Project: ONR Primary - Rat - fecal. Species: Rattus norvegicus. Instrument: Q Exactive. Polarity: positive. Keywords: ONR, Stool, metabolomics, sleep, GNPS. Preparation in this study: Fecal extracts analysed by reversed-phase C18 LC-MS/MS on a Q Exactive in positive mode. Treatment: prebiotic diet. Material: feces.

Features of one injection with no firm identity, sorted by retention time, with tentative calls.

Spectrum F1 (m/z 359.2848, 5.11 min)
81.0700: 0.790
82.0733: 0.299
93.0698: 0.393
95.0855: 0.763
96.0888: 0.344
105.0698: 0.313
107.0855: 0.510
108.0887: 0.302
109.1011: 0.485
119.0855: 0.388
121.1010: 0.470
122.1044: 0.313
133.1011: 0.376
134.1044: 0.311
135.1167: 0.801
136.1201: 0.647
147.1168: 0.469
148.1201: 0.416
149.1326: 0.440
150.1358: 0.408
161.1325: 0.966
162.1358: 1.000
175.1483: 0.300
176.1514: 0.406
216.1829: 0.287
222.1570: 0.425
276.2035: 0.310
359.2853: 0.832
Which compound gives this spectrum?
Fragments with one fitting formula: 149.1326 C11H17+, 147.1168 C11H15+, 135.1167 C10H15+, 133.1011 C10H13+, 121.1010 C9H13+, 119.0855 C9H11+, 109.1011 C8H13+, 107.0855 C8H11+, 105.0698 C8H9+, 95.0855 C7H11+, 93.0698 C7H9+, 81.0700 C6H9+. No formula scored well. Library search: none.

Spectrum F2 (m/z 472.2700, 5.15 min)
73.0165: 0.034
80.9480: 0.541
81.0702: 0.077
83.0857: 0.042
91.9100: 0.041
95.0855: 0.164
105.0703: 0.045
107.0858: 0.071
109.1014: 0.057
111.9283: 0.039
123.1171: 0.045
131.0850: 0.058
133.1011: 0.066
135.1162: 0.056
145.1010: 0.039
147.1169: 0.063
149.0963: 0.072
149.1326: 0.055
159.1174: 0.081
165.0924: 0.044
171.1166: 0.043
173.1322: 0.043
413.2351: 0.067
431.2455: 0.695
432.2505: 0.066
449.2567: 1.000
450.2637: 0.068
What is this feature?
Fragments with one fitting formula: 159.1174 C12H15+, 149.1326 C11H17+, 149.0963 C10H13O+, 147.1169 C11H15+, 133.1011 C10H13+, 131.0850 C10H11+, 109.1014 C8H13+, 107.0858 C8H11+, 95.0855 C7H11+, 81.0702 C6H9+. No formula scored well. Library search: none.

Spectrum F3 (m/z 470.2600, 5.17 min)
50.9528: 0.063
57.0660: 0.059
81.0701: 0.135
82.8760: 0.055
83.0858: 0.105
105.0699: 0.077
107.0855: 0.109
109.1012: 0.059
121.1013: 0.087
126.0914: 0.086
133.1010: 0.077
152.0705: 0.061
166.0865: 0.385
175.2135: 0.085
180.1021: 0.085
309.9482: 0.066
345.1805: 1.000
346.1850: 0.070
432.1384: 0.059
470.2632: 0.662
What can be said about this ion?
Fragments with one fitting formula: 152.0705 C8H10NO2+, 133.1010 C10H13+, 126.0914 C7H12NO+, 121.1013 C9H13+, 109.1012 C8H13+, 107.0855 C8H11+, 105.0699 C8H9+, 83.0858 C6H11+, 81.0701 C6H9+. No formula scored well. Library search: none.

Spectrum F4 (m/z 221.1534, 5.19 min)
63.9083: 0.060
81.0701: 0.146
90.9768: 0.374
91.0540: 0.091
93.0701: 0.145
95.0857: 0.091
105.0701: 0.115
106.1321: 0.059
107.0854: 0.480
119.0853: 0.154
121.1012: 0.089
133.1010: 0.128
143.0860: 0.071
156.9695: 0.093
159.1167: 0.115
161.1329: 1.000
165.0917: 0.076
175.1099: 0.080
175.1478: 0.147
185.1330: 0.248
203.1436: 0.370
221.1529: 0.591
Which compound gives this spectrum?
C14H21O2+; most likely C14H20O2 as [M+H]+. No structure assigned. Estimated probability 0.84.
Assigned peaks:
- 81.0701 C6H9+ loss of C8H12O2
- 91.0540 C7H7+ loss of C7H14O2
- 93.0701 C7H9+ loss of C7H12O2
- 95.0857 C7H11+ loss of C7H10O2
- 105.0701 C8H9+ loss of C6H12O2
- 107.0854 C8H11+ loss of C6H10O2
- 119.0853 C9H11+ loss of C5H10O2
- 121.1012 C9H13+ loss of C5H8O2
- 133.1010 C10H13+ loss of C4H8O2
- 143.0860 C11H11+ loss of C3H10O2
- 159.1167 C12H15+ loss of C2H6O2
- 161.1329 C12H17+ loss of C2H4O2
- 165.0917 C10H13O2+ loss of C4H8
- 175.1478 C13H19+ loss of CH2O2
- 185.1330 C14H17+ loss of 2 H2O
- 203.1436 C14H19O+ loss of H2O
- 221.1529 C14H21O2+ (precursor)

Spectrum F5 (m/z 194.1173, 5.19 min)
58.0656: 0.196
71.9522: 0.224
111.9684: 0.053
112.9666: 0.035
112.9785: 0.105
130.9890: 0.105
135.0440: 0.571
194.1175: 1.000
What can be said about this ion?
[M]+ of C11H16NO2; a weak lead is (4-carboxyphenyl)methyl-trimethylazanium, C[N+](C)(C)Cc1ccc(C(=O)O)cc1 or something close to it. Estimated probability 0.51.
Assigned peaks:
- 58.0656 C3H8N+ loss of C8H8O2
- 135.0440 C8H7O2+ loss of C3H9N
- 194.1175 C11H16NO2+ (precursor)
Possible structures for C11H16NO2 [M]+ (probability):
- 0.30 (4-carboxyphenyl)methyl-trimethylazanium, C[N+](C)(C)Cc1ccc(C(=O)O)cc1
- 0.03 (3-carboxyphenyl)methyl-trimethylazanium, C[N+](C)(C)Cc1cccc(C(=O)O)c1
- 0.67 not listed

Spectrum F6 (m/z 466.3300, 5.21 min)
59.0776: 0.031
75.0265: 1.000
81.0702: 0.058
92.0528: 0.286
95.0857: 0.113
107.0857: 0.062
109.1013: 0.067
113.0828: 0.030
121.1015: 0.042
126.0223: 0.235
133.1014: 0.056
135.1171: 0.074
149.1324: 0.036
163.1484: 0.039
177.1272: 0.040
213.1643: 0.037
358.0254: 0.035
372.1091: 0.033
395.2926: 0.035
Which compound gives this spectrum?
Fragments with one fitting formula: 135.1171 C10H15+, 133.1014 C10H13+, 109.1013 C8H13+, 107.0857 C8H11+, 95.0857 C7H11+, 81.0702 C6H9+. Formula candidates: C22H48N3O5S+ (score 0.10, explains 87%). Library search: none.

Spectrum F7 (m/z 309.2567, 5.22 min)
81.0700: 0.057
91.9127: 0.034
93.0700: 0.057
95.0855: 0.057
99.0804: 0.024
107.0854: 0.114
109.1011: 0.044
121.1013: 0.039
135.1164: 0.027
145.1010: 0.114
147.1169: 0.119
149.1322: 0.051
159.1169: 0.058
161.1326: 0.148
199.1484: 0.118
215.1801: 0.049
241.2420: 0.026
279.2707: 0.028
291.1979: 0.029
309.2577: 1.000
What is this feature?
Best ion formula, uncertain: C23H33+. Estimated probability 0.58.
Assigned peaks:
- 81.0700 C6H9+
- 93.0700 C7H9+
- 95.0855 C7H11+
- 107.0854 C8H11+
- 109.1011 C8H13+
- 121.1013 C9H13+ loss of C14H20
- 135.1164 C10H15+ loss of C13H18
- 145.1010 C11H13+ loss of C12H20
- 147.1169 C11H15+ loss of C12H18
- 149.1322 C11H17+ loss of C12H16
- 159.1169 C12H15+ loss of C11H18
- 161.1326 C12H17+ loss of C11H16
- 199.1484 C15H19+ loss of C8H14
- 215.1801 C16H23+ loss of C7H10
- 309.2577 C23H33+ (precursor)

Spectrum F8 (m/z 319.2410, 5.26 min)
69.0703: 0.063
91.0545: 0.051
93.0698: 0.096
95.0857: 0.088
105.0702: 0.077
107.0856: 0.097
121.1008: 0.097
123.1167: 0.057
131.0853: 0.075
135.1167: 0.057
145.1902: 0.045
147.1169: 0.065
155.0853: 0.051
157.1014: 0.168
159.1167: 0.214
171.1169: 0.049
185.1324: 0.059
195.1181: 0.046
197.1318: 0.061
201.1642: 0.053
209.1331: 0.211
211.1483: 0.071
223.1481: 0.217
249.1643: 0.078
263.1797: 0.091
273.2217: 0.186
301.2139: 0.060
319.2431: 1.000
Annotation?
Best ion formula, uncertain: C24H31+. Estimated probability 0.77.
Assigned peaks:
- 69.0703 C5H9+
- 91.0545 C7H7+
- 93.0698 C7H9+
- 95.0857 C7H11+
- 105.0702 C8H9+
- 107.0856 C8H11+
- 121.1008 C9H13+ loss of C15H18
- 123.1167 C9H15+ loss of C15H16
- 131.0853 C10H11+ loss of C14H20
- 135.1167 C10H15+ loss of C14H16
- 147.1169 C11H15+ loss of C13H16
- 155.0853 C12H11+ loss of C12H20
- 157.1014 C12H13+ loss of C12H18
- 159.1167 C12H15+ loss of C12H16
- 171.1169 C13H15+ loss of C11H16
- 185.1324 C14H17+ loss of C10H14
- 197.1318 C15H17+ loss of C9H14
- 201.1642 C15H21+ loss of C9H10
- 209.1331 C16H17+ loss of C8H14
- 211.1483 C16H19+ loss of C8H12
- 223.1481 C17H19+ loss of C7H12
- 249.1643 C19H21+ loss of C5H10
- 263.1797 C20H23+ loss of C4H8
- 319.2431 C24H31+ (precursor)

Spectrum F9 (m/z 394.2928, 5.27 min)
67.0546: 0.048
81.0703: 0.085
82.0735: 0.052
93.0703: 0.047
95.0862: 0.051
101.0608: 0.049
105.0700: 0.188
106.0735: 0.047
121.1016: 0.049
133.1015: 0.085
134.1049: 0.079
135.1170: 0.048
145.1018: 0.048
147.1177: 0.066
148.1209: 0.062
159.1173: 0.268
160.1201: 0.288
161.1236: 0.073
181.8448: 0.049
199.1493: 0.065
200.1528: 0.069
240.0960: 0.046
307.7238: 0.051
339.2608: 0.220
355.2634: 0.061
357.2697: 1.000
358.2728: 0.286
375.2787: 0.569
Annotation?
Fragments with one fitting formula: 159.1173 C12H15+, 133.1015 C10H13+, 105.0700 C8H9+, 95.0862 C7H11+, 81.0703 C6H9+. No formula scored well. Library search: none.

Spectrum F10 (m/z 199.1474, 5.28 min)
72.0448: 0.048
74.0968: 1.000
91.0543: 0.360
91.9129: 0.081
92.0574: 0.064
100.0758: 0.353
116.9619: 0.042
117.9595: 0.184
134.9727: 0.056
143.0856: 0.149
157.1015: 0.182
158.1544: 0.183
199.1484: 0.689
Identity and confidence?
Best ion formula, uncertain: C15H19+. Possibly formed in the source. Some main peaks are unassigned, so the spectrum may be mixed.

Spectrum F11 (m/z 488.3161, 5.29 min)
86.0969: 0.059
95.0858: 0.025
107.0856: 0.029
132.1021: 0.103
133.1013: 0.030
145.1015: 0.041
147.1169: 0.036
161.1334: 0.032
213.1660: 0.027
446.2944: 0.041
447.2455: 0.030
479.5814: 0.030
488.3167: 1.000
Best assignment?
[M+Na]+ of C27H47NO3S; a weak lead is CSCCNC(=O)CCC(C)C1CCC2C3CCC4CC(O)CCC4(C)C3CC(O)C12C or something close to it. Class: Steroids and steroid derivatives. Another ion of the same compound would help confirm this. Estimated probability 0.52.
Assigned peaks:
- 86.0969 C5H12N+
- 95.0858 C7H11+
- 107.0856 C8H11+
- 132.1021 C6H14NO2+
- 133.1013 C10H13+
- 145.1015 C11H13+
- 147.1169 C11H15+
- 161.1334 C12H17+
- 488.3167 C27H47NNaO3S+ (precursor)

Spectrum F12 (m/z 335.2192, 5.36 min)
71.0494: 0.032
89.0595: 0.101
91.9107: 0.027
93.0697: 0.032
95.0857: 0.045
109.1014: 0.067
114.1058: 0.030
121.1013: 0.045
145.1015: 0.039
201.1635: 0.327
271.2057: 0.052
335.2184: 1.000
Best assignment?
C18H32NaO4+; most likely C18H32O4 as [M+Na]+. No structure assigned. Another ion of the same compound would help confirm this. Estimated probability 0.84.
Assigned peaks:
- 71.0494 C4H7O+
- 93.0697 C7H9+
- 95.0857 C7H11+
- 109.1014 C8H13+
- 121.1013 C9H13+
- 145.1015 C11H13+ loss of C7H19NaO4
- 201.1635 C15H21+ loss of C3H11NaO4
- 335.2184 C18H32NaO4+ (precursor)

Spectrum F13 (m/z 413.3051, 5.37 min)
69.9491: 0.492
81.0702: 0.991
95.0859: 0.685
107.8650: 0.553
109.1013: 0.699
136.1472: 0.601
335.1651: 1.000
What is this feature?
Best ion formula, uncertain: C27H41O3+.

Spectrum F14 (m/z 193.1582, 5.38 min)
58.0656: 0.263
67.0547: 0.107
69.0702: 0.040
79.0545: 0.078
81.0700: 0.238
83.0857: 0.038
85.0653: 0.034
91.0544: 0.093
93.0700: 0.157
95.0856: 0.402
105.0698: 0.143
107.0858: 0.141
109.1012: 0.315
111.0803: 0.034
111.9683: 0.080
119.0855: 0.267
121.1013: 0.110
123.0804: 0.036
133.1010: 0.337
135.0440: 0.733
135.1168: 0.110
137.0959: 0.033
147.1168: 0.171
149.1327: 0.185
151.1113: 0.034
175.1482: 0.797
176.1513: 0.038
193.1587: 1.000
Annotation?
C13H21O+; most likely C13H20O as [M+H]+. No structure assigned. Estimated probability 0.81.
Assigned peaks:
- 67.0547 C5H7+ loss of C8H14O
- 69.0702 C5H9+ loss of C8H12O
- 79.0545 C6H7+ loss of C7H14O
- 81.0700 C6H9+ loss of C7H12O
- 83.0857 C6H11+ loss of C7H10O
- 85.0653 C5H9O+ loss of C8H12
- 91.0544 C7H7+ loss of C6H14O
- 93.0700 C7H9+ loss of C6H12O
- 95.0856 C7H11+ loss of C6H10O
- 105.0698 C8H9+ loss of C5H12O
- 107.0858 C8H11+ loss of C5H10O
- 109.1012 C8H13+ loss of C5H8O
- 111.0803 C7H11O+ loss of C6H10
- 119.0855 C9H11+ loss of C4H10O
- 121.1013 C9H13+ loss of C4H8O
- 123.0804 C8H11O+ loss of C5H10
- 133.1010 C10H13+ loss of C3H8O
- 135.1168 C10H15+ loss of C3H6O
- 137.0959 C9H13O+ loss of C4H8
- 147.1168 C11H15+ loss of C2H6O
- 149.1327 C11H17+ loss of C2H4O
- 151.1113 C10H15O+ loss of C3H6
- 175.1482 C13H19+ loss of H2O
- 193.1587 C13H21O+ (precursor)

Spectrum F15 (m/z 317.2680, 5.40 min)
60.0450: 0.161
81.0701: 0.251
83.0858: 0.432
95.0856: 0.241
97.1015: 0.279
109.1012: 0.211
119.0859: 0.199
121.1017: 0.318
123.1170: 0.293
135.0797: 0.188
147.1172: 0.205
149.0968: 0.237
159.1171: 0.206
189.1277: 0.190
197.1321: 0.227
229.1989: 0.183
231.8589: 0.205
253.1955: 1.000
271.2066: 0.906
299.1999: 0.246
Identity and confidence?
Best ion formula, uncertain: C18H37O4+. A better scan would help confirm this.
